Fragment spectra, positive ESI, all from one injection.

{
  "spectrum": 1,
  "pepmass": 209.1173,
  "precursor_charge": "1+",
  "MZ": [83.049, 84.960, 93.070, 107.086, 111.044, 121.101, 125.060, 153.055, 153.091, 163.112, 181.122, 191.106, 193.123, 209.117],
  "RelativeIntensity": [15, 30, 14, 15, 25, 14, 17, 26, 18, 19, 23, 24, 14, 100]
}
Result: The ion is C12H17O3+. Observed at 557 s.
Assigned peaks: 83.049 C5H7O+; 93.070 C7H9+; 107.086 C8H11+; 111.044 C6H7O2+ (C6H10O lost); 125.060 C7H9O2+ (C5H8O lost); 153.055 C8H9O3+ (C4H8 lost); 153.091 C9H13O2+ (C3H4O lost); 163.112 C11H15O+ (CH2O2 lost); 181.122 C11H17O2+ (CO lost); 191.106 C12H15O2+ (H2O lost); 209.117 C12H17O3+ precursor

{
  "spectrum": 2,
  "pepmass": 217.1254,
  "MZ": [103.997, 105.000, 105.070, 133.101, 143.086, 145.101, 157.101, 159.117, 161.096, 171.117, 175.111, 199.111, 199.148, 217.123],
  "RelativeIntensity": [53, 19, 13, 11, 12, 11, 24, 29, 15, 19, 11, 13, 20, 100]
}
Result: Unknown. Observed at 568 s.

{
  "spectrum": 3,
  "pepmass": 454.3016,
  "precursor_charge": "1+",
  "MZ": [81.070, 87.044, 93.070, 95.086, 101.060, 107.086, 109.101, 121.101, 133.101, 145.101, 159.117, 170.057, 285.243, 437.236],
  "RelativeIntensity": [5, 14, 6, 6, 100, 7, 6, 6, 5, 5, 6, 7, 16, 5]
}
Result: Candidate ion formulas, none certain: C21H44NO9+, score 0.80. The first would be C21H40O9 as [M+NH4]+. Under C21H44NO9+: fragment formulas: 285.243 C17H33O3+, 159.117 C12H15+, 145.101 C11H13+, 133.101 C10H13+, 109.101 C8H13+, 107.086 C8H11+, 101.060 C5H9O2+, 95.086 C7H11+, 93.070 C7H9+, 87.044 C4H7O2+, 81.070 C6H9+. Observed at 575 s.

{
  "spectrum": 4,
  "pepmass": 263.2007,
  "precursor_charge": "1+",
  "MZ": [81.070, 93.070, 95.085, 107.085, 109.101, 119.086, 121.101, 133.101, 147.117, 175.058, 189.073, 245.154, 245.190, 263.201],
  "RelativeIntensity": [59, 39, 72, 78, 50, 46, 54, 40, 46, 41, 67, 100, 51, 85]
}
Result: The ion is C17H27O2+. Observed at 583 s.
Assigned peaks: 81.070 C6H9+; 93.070 C7H9+; 95.085 C7H11+; 107.085 C8H11+; 109.101 C8H13+; 119.086 C9H11+; 133.101 C10H13+; 147.117 C11H15+; 245.190 C17H25O+ (H2O lost); 263.201 C17H27O2+ precursor

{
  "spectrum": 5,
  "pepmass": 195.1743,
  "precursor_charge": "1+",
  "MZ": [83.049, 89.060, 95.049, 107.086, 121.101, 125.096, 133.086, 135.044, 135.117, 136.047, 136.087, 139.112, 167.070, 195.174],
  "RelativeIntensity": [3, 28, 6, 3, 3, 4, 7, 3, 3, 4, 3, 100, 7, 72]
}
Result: Likely formula C13H22O ([M+H]+, ion C13H23O+). Observed at 614 s.
Assigned peaks: 95.049 C6H7O+; 139.112 C9H15O+ (C4H8 lost); 195.174 C13H23O+ precursor

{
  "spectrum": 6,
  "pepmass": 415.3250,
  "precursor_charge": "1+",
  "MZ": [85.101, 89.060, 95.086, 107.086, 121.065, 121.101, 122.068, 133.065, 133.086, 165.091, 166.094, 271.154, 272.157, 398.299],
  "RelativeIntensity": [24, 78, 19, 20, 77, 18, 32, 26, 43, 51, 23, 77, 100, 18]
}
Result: Mass differences fit NH3 to 398.299. By mass alone: 133.086 C6H13O3+, 121.065 C8H9O+, 107.086 C8H11+, 95.086 C7H11+, 89.060 C4H9O2+, 85.101 C6H13+. Observed at 645 s.

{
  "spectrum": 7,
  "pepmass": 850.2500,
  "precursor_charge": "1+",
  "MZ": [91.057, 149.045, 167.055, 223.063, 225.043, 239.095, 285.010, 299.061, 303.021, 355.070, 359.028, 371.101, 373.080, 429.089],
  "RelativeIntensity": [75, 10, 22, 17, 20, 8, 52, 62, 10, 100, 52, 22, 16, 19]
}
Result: Likely siloxane background ion. Observed at 723 s.

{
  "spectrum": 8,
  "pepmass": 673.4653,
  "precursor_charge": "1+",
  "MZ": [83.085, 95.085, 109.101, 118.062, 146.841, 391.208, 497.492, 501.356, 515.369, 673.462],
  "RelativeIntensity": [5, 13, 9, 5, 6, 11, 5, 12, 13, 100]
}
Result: Tentative composition C38H66NaO8+. Observed at 743 s.
Assigned peaks: 83.085 C6H11+; 95.085 C7H11+; 109.101 C8H13+; 391.208 C20H32NaO6+; 515.369 C30H52NaO5+; 673.462 C38H66NaO8+ precursor

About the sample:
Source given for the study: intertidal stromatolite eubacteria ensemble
Instrument: Q Exactive
Sample: method: C18 reverse phase, positive ESI, Q Exactive; extract: methanol (100%); material: pool water (dissolved organic matter); site: S4; setting: stromatolite barrage pool
Study: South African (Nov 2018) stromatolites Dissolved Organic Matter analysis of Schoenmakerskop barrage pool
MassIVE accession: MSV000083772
